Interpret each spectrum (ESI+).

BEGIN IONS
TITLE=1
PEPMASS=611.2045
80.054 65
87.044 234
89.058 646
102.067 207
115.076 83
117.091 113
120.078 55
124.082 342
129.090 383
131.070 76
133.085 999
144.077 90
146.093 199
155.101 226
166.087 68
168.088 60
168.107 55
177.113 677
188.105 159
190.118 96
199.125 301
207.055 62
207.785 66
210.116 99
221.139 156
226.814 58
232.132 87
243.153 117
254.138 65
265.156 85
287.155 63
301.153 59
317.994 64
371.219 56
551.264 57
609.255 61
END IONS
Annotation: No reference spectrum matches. No formula scored well. By mass alone: 166.087 C9H12NO2+, 131.070 C6H11O3+, 117.091 C6H13O2+, 87.044 C4H7O2+. RT = 5.0 min

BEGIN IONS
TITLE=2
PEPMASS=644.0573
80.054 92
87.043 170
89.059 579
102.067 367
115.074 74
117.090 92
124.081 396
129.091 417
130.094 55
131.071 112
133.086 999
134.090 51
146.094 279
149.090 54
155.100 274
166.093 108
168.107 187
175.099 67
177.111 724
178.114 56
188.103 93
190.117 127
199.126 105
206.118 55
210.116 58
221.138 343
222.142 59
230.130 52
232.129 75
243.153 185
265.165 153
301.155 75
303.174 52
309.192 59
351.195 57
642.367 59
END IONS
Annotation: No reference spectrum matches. No formula scored well. By mass alone: 131.071 C6H11O3+, 89.059 C4H9O2+. RT = 5.0 min

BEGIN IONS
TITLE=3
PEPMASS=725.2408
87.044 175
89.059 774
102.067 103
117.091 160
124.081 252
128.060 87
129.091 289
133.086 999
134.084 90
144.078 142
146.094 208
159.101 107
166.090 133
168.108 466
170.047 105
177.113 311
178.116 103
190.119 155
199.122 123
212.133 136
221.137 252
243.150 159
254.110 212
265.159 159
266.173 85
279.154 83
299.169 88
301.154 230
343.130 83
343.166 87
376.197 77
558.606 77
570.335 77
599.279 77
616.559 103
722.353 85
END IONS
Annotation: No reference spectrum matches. No formula scored well. By mass alone: 117.091 C6H13O2+, 89.059 C4H9O2+, 87.044 C4H7O2+. RT = 5.0 min

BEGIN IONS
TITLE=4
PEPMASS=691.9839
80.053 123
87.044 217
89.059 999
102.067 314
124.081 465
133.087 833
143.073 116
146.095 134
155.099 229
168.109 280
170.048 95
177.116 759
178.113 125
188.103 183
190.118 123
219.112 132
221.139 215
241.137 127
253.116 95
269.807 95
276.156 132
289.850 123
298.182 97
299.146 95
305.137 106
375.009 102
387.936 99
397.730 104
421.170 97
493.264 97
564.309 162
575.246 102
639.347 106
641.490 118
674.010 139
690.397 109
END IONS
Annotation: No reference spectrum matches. No formula scored well. By mass alone: 146.095 C10H12N+, 89.059 C4H9O2+, 87.044 C4H7O2+. RT = 5.0 min

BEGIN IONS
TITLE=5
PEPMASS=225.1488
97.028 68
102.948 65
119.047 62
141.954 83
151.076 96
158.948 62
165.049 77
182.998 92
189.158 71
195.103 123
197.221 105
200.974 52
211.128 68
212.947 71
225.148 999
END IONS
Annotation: Best ion formula, uncertain: C13H21O3+. RT = 5.1 min

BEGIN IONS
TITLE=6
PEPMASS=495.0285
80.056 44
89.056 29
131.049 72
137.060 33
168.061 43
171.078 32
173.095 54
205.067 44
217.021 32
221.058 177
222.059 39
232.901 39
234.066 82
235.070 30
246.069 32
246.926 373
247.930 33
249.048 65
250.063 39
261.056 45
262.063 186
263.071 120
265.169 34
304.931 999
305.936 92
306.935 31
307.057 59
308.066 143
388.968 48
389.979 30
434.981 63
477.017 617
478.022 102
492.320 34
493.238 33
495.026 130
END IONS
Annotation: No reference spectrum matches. Ranked ion formulas (unconfirmed): C20H15BrF3N4O3+ (score 0.08, explains 97%). Losses from the precursor: H2O to 477.017. RT = 5.1 min

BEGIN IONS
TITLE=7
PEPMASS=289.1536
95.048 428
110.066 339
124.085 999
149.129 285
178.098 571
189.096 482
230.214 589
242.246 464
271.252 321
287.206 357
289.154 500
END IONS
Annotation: Best ion formula, uncertain: C12H27NaO4P+. This ion alone may not settle the call. RT = 5.3 min

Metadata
Species: Homo sapiens
Acquired on: maXis
Study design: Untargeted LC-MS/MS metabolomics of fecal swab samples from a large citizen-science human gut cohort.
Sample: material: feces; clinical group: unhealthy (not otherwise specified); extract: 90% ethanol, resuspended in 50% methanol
Project: AmericanGut3K dataset
